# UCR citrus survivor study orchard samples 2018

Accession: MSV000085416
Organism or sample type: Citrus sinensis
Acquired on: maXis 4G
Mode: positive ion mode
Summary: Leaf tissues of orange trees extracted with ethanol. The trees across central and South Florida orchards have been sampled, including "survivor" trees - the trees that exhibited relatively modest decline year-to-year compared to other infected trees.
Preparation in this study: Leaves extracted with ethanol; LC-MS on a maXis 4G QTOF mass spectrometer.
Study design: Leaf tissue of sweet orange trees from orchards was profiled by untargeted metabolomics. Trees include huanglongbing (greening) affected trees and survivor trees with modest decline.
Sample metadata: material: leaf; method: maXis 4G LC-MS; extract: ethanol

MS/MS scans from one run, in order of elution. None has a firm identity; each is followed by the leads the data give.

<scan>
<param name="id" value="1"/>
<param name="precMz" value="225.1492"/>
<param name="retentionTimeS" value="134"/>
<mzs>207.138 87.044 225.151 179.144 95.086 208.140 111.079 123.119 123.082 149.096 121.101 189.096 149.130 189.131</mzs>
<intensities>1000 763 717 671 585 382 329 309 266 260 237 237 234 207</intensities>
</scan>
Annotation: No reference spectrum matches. No formula scored well. Precursor loses H2O to 207.138, CH2O2 to 179.144. Low-mass fragments fit 149.096 C10H13O+, 121.101 C9H13+, 87.044 C4H7O2+.

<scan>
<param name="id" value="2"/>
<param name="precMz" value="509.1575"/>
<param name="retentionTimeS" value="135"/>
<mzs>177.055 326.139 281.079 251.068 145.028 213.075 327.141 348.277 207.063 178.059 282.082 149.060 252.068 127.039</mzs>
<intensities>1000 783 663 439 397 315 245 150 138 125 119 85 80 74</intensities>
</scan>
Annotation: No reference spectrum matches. No formula scored well. Low-mass fragments fit 127.039 C6H7O3+.

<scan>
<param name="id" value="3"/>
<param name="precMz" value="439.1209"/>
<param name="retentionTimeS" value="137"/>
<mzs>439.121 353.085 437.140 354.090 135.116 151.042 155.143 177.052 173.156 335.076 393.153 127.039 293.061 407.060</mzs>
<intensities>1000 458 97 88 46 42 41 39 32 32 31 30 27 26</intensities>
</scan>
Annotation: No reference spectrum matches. No formula scored well. Low-mass fragments fit 155.143 C10H19O+, 127.039 C6H7O3+.
